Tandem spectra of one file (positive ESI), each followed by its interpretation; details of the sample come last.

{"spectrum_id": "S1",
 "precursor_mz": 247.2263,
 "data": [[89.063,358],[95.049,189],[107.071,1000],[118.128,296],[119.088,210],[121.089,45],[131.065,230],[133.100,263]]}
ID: Tentative composition C14H31O3+. Elutes at 5.9 min.

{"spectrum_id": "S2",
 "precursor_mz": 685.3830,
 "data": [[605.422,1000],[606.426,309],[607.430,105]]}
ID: C30H62NaO13S+; most likely C30H62O13S as [M+Na]+. No structure assigned. Estimated probability 0.77. Elutes at 6.2 min.
Annotated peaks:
- 605.422 C30H62NaO10+ loss of SO3
Chance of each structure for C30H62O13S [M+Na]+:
- CCCCCCCCCCCCOCCOCCOCCOCCOCCOCCOCCOCCOCCOS(=O)(=O)O: 48%
- none of these: 52%

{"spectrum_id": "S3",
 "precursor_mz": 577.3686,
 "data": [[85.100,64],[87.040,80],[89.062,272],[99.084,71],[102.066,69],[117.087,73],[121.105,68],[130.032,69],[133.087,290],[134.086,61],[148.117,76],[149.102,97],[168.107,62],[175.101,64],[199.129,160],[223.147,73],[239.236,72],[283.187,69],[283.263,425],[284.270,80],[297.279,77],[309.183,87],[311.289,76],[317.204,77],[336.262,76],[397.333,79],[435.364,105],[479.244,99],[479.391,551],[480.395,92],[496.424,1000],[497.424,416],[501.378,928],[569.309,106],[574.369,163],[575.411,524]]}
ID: Precursor loses H3PO4 to 479.391. Low-mass fragments fit 85.100 C6H13+. Elutes at 6.9 min.

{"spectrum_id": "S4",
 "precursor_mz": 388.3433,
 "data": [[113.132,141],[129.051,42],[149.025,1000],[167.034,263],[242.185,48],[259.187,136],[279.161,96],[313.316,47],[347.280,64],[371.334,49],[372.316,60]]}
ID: Tentative composition C22H46NO4+. Another ion of the same compound would help confirm this. Elutes at 8.2 min.

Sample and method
Sample origin: Homo sapiens
Instrument: maXis
Preparation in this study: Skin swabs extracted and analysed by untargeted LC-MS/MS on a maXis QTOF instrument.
Material: skin swab
Clinical group: healthy
Study: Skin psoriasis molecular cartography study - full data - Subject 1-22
